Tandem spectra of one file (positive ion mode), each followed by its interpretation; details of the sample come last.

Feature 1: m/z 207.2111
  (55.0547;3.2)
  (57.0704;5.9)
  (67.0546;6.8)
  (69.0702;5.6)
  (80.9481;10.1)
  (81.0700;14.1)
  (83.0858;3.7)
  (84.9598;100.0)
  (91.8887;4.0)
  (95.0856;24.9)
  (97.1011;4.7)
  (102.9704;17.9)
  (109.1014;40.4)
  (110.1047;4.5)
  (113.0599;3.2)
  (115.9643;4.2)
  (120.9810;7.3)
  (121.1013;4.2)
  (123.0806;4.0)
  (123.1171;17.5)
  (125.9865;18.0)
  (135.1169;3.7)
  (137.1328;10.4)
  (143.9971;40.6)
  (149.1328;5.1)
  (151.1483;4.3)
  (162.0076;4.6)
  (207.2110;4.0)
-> Ion formula probably C15H27+. The call may need more than this one scan. Much of the strong signal is not assigned to this ion. Retention 5.7 min.

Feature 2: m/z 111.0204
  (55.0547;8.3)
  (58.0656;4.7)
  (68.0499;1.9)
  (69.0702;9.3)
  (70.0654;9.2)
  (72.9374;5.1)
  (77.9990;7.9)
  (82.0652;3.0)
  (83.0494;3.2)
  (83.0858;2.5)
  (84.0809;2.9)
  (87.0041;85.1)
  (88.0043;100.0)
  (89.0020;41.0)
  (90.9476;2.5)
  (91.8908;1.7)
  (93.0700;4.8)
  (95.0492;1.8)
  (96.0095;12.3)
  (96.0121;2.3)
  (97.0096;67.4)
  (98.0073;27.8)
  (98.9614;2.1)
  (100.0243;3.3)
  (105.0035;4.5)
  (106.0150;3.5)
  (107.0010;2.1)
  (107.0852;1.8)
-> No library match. No confident formula. Retention 5.7 min.

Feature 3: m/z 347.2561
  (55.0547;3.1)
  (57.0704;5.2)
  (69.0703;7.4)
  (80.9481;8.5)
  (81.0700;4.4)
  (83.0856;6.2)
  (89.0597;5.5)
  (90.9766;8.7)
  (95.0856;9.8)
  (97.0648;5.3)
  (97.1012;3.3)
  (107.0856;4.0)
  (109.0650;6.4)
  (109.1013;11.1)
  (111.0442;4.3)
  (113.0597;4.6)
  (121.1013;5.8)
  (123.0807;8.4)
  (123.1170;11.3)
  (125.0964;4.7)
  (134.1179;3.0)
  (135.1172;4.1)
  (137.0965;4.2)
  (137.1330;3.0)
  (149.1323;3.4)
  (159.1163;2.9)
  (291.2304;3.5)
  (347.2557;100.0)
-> Ion C20H36NaO3+, likely [M+Na]+ of C20H36O3; structure open. Another ion of the same compound would help confirm this. Retention 5.7 min.
Peak formulas, by exact mass: 55.0547 C4H7+; 57.0704 C4H9+; 69.0703 C5H9+; 81.0700 C6H9+; 83.0856 C6H11+; 95.0856 C7H11+; 97.0648 C6H9O+; 97.1012 C7H13+; 107.0856 C8H11+; 109.0650 C7H9O+; 109.1013 C8H13+; 111.0442 C6H7O2+; 113.0597 C6H9O2+; 123.1170 C9H15+; 125.0964 C8H13O+; 135.1172 C10H15+; 137.1330 C10H17+; 149.1323 C11H17+ (C9H19NaO3 lost); 159.1163 C12H15+ (C8H21NaO3 lost); 291.2304 C17H32NaO2+ (C3H4O lost); 347.2557 precursor

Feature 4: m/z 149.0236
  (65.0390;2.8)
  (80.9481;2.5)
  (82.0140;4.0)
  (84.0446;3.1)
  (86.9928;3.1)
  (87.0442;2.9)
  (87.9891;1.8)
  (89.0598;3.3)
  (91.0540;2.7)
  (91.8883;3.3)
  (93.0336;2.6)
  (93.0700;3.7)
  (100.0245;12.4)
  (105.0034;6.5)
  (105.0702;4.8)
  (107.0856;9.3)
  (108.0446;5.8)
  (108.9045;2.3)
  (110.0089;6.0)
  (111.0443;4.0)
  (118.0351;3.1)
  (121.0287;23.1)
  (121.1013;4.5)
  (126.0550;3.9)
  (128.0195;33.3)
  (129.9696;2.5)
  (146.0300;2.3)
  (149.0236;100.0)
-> Composition C8H5O3+; not identified further. A better scan would help confirm this. Retention 5.7 min.

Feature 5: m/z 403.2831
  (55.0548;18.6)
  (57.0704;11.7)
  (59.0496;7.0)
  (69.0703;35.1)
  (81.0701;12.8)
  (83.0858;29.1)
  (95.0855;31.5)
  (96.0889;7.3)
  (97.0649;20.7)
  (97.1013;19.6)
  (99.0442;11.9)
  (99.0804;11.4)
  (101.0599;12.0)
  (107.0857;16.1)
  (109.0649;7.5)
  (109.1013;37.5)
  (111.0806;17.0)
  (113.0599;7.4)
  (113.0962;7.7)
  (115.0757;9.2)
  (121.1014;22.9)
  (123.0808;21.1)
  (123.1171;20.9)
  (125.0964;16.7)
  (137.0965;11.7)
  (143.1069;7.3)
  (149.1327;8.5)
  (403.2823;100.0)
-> Ion formula probably C23H40NaO4+. Retention 5.8 min.
Peak formulas, by exact mass: 55.0548 C4H7+; 57.0704 C4H9+; 59.0496 C3H7O+; 69.0703 C5H9+; 81.0701 C6H9+; 83.0858 C6H11+; 95.0855 C7H11+; 97.0649 C6H9O+; 97.1013 C7H13+; 99.0442 C5H7O2+; 99.0804 C6H11O+; 101.0599 C5H9O2+; 107.0857 C8H11+; 109.0649 C7H9O+; 109.1013 C8H13+; 111.0806 C7H11O+; 113.0599 C6H9O2+; 113.0962 C7H13O+; 115.0757 C6H11O2+; 123.1171 C9H15+; 125.0964 C8H13O+; 143.1069 C8H15O2+; 149.1327 C11H17+; 403.2823 precursor

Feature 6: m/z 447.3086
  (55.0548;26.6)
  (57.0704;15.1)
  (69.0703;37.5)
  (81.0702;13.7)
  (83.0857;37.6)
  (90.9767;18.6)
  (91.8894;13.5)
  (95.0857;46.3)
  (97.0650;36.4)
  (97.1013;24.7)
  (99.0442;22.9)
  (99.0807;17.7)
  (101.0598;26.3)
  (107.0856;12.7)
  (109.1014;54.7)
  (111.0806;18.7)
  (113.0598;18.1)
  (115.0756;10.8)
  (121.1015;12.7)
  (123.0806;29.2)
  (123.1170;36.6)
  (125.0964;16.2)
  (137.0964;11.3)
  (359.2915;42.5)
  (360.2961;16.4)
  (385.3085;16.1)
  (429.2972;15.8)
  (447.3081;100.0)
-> Ion C25H44NaO5+, likely [M+Na]+ of C25H44O5; structure open. Another ion of the same compound would help confirm this. Retention 5.8 min.
Peak formulas, by exact mass: 55.0548 C4H7+; 57.0704 C4H9+; 69.0703 C5H9+; 81.0702 C6H9+; 83.0857 C6H11+; 95.0857 C7H11+; 97.0650 C6H9O+; 97.1013 C7H13+; 99.0442 C5H7O2+; 99.0807 C6H11O+; 101.0598 C5H9O2+; 107.0856 C8H11+; 109.1014 C8H13+; 111.0806 C7H11O+; 113.0598 C6H9O2+; 115.0756 C6H11O2+; 123.1170 C9H15+; 125.0964 C8H13O+; 359.2915 C22H40NaO2+ (C3H4O3 lost); 385.3085 C24H42NaO2+ (CH2O3 lost); 429.2972 C25H42NaO4+ (H2O lost); 447.3081 precursor

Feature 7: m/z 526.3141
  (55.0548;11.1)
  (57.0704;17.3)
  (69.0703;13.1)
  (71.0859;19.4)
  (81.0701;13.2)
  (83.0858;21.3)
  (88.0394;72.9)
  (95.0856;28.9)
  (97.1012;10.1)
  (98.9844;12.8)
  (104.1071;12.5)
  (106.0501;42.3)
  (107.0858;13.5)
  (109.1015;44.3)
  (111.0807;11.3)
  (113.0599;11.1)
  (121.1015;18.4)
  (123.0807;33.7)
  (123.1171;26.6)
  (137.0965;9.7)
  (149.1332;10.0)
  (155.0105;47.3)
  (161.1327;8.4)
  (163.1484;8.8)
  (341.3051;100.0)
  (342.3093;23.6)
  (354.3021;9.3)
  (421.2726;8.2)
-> Likely the lipid LPS 18:0 (C24H48NO9P, [M+H]+). Retention 5.9 min.
Peak formulas, by exact mass: 55.0548 C4H7+; 57.0704 C4H9+; 69.0703 C5H9+; 71.0859 C5H11+; 81.0701 C6H9+; 83.0858 C6H11+; 88.0394 C3H6NO2+; 95.0856 C7H11+; 97.1012 C7H13+; 98.9844 H4O4P+; 104.1071 C5H14NO+; 106.0501 C3H8NO3+; 107.0858 C8H11+; 109.1015 C8H13+; 111.0807 C7H11O+; 113.0599 C6H9O2+; 123.1171 C9H15+; 149.1332 C11H17+; 155.0105 C3H8O5P+; 161.1327 C12H17+; 163.1484 C12H19+; 341.3051 C21H41O3+ (C3H8NO6P lost); 354.3021 C21H40NO3+ (C3H9O6P lost); 421.2726 C21H42O6P+ (C3H7NO3 lost)

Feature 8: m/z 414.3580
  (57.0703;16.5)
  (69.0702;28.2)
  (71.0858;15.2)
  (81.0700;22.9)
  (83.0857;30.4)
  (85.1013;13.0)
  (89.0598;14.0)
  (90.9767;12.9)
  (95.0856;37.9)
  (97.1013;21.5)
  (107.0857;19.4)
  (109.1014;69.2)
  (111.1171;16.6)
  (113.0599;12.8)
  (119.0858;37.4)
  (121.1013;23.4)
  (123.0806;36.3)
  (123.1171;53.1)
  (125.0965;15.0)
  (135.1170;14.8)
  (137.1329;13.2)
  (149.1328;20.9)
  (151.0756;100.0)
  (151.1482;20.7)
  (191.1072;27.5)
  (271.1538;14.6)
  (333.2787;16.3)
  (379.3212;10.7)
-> Composition C24H48NO4+; not identified further. A better scan would help confirm this. Retention 5.9 min.
Peak formulas, by exact mass: 57.0703 C4H9+; 69.0702 C5H9+; 71.0858 C5H11+; 81.0700 C6H9+; 83.0857 C6H11+; 85.1013 C6H13+; 95.0856 C7H11+; 97.1013 C7H13+; 107.0857 C8H11+; 109.1014 C8H13+; 111.1171 C8H15+; 113.0599 C6H9O2+; 119.0858 C9H11+; 123.1171 C9H15+; 125.0965 C8H13O+; 135.1170 C10H15+; 137.1329 C10H17+; 149.1328 C11H17+; 151.0756 C9H11O2+; 151.1482 C11H19+; 191.1072 C12H15O2+; 333.2787 C22H37O2+ (C2H11NO2 lost); 379.3212 C24H43O3+ (H2O + NH3 lost)

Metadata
Species: Mus musculus
Mass spectrometer: Q Exactive
Preparation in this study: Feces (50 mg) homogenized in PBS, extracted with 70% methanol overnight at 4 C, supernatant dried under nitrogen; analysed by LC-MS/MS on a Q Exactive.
Material: feces
Treatment: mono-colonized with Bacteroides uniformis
Project: Mono-Colonized GF Reporter Mice
Keywords: Germ-free, Mouse
Accession: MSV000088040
